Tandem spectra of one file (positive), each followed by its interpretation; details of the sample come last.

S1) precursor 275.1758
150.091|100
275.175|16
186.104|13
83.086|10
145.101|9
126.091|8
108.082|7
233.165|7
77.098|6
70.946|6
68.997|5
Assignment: Ion C16H23N2O2+, likely [M+H]+ of C16H22N2O2; structure open. Estimated probability 0.70. tR 220 s.
Assigned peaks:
  m/z 68.997 C3HO2+
  m/z 83.086 C6H11+
  m/z 126.091 C7H12NO+
  m/z 145.101 C11H13+
  m/z 150.091 C9H12NO+
  m/z 186.104 C13H14O+•
  m/z 233.165 C14H21N2O+
  m/z 275.175 precursor

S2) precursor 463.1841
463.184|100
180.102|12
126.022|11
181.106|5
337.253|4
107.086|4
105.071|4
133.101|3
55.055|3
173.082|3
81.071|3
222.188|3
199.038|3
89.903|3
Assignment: [M+Na]+ of C24H28N2O6; best candidate, uncertain: Diferuloyl putrescine, COc1cc(C=CC(=O)NCCCCNC(=O)C=Cc2ccc(O)c(OC)c2)ccc1O. This scan alone may not settle the call. Estimated probability 0.62. tR 221 s.
Assigned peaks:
  m/z 55.055 C4H7+
  m/z 81.071 C6H9+
  m/z 105.071 C8H9+
  m/z 107.086 C8H11+
  m/z 133.101 C10H13+
  m/z 173.082 C8H13O4+
  m/z 180.102 C10H14NO2+
  m/z 199.038 C10H8NaO3+
  m/z 463.184 precursor
Possible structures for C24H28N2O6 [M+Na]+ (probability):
  Diferuloyl putrescine, COc1cc(C=CC(=O)NCCCCNC(=O)C=Cc2ccc(O)c(OC)c2)ccc1O: 62%
  COc1ccc(C=CC(=O)NCCCCNC(=O)C=Cc2ccc(OC)c(O)c2)cc1O: 4%
  none of these: 34%

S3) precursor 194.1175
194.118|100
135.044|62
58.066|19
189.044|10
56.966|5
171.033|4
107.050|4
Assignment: [M]+ of C11H16NO2; best candidate, uncertain: (4-carboxyphenyl)methyl-trimethylazanium, C[N+](C)(C)Cc1ccc(C(=O)O)cc1. Estimated probability 0.55. tR 222 s.
Assigned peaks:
  m/z 58.066 C3H8N+
  m/z 107.050 C7H7O+
  m/z 135.044 C8H7O2+
  m/z 194.118 precursor
Possible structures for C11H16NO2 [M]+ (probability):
  (4-carboxyphenyl)methyl-trimethylazanium, C[N+](C)(C)Cc1ccc(C(=O)O)cc1: 55%
  (3-carboxyphenyl)methyl-trimethylazanium, C[N+](C)(C)Cc1cccc(C(=O)O)c1: 6%
  none of these: 39%

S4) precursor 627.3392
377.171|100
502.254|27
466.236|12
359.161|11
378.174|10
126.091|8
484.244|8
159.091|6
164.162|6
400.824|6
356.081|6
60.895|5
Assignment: Best ion formula, uncertain: C33H47N4O8+. Estimated probability 0.63. tR 224 s.
Assigned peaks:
  m/z 126.091 C7H12NO+
  m/z 159.091 C10H11N2+
  m/z 359.161 C19H23N2O5+
  m/z 377.171 C19H25N2O6+
  m/z 484.244 C26H34N3O6+
  m/z 502.254 C26H36N3O7+

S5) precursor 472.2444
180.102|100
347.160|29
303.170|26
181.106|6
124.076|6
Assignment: Best ion formula, uncertain: C25H34N3O6+. This ion alone may not settle the call. Estimated probability 0.58. tR 226 s.
Assigned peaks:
  m/z 124.076 C7H10NO+
  m/z 180.102 C10H14NO2+
  m/z 303.170 C17H23N2O3+
  m/z 347.160 C18H23N2O5+

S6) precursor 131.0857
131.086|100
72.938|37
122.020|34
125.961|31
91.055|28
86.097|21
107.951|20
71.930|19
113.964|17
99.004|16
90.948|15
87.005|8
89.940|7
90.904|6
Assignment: Small ions: 91.055 C7H7+. Commonly read as 91.055 (benzyl or tropylium), though other structures fit. No formula scored well. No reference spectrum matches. tR 228 s.

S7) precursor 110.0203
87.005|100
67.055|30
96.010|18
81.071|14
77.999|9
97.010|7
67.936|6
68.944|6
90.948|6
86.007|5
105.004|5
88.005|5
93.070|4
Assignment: Reads as magnesium adduct ion (MgC2H4N3O+). This scan alone may not settle the call. Estimated probability 0.90. tR 231 s.

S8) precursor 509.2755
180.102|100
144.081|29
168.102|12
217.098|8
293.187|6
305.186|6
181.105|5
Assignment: Small ions: 144.081 C10H10N+. Tentative formulas, best first: C28H37N4O5+ (score 0.20, explains 87%). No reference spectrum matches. tR 233 s.

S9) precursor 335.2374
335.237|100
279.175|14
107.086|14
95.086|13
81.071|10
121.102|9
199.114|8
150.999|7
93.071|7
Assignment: The ion is C24H31O+. This scan alone may not settle the call. Estimated probability 0.93. tR 233 s.
Assigned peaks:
  m/z 81.071 C6H9+
  m/z 93.071 C7H9+
  m/z 95.086 C7H11+
  m/z 107.086 C8H11+
  m/z 121.102 C9H13+
  m/z 279.175 C20H23O+
  m/z 335.237 precursor
Possible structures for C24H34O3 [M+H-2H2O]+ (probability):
  3-Oxo-5beta-chola-7,11-dien-24-oic Acid, CC(CCC(=O)O)C1CCC2C3=CCC4CC(=O)CCC4(C)C3C=CC21C: 5%
  CC12CCC(O)CC1=CC(O)C1C2CCC2(C)C(C3=CCCC3)C(=O)CC12: 5%
  none of these: 90%

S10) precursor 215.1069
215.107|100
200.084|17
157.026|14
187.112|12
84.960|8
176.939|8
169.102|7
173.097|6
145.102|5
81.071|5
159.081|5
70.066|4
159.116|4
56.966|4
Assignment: Precursor loses CO to 187.112, C2H2O to 173.097, CH2O2 to 169.102. Small ions: 169.102 C13H13+, 145.102 C11H13+. No formula scored well. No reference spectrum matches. tR 234 s.

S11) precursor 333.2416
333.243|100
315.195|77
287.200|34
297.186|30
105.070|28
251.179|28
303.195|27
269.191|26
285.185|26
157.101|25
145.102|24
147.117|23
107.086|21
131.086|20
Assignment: The ion is C21H33O3+. This scan alone may not settle the call. Estimated probability 0.93. tR 236 s.
Assigned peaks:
  m/z 105.070 C8H9+
  m/z 107.086 C8H11+
  m/z 131.086 C10H11+
  m/z 145.102 C11H13+
  m/z 147.117 C11H15+
  m/z 157.101 C12H13+
  m/z 251.179 C19H23+
  m/z 269.191 C19H25O+
  m/z 285.185 C19H25O2+
  m/z 287.200 C19H27O2+
  m/z 303.195 C19H27O3+
  m/z 333.243 precursor

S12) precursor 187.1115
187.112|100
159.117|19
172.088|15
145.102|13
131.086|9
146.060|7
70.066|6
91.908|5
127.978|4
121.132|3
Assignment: Precursor loses CO to 159.117, C2H2O to 145.102. Small ions: 159.117 C12H15+, 145.102 C11H13+, 131.086 C10H11+. No formula scored well. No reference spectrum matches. tR 239 s.

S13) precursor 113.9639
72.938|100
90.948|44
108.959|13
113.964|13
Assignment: Reads as iron adduct ion (FeC2H4NO+). Estimated probability 0.97. tR 243 s.

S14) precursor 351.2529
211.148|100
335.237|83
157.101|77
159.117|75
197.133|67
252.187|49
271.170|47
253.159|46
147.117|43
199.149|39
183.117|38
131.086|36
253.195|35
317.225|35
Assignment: Best ion formula, uncertain: C21H35O4+. Estimated probability 0.63. tR 244 s.
Assigned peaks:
  m/z 131.086 C10H11+
  m/z 147.117 C11H15+
  m/z 157.101 C12H13+
  m/z 159.117 C12H15+
  m/z 183.117 C14H15+
  m/z 252.187 C19H24+•
  m/z 253.159 C18H21O+
  m/z 253.195 C19H25+
  m/z 271.170 C18H23O2+

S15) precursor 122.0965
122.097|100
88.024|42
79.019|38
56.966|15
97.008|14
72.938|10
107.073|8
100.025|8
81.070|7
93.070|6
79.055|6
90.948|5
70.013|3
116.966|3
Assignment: Ion C8H12N+, likely [M+H]+ of C8H11N; structure open. tR 247 s.

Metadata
Sample origin: Rattus norvegicus
Acquired on: Q Exactive
Preparation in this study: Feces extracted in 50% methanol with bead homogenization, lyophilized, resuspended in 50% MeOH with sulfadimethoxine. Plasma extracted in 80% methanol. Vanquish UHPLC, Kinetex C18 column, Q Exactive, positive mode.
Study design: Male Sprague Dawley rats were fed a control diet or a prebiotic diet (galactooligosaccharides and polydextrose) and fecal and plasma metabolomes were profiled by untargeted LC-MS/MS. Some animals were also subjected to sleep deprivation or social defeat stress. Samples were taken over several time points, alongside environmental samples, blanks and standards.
Sample metadata: treatment: prebiotic diet (GOS and polydextrose); latitude and longitude as deposited: 42.06 N, 87.67 W; material: feces; method: C18 reverse phase, positive mode, Q Exactive; extract: methanol-water methanol-water (1:1); time: time point 4; sleep: sleep deprivation; strain: Sprague Dawley
Project: ONR Primary - Stool and Plasma
Tags: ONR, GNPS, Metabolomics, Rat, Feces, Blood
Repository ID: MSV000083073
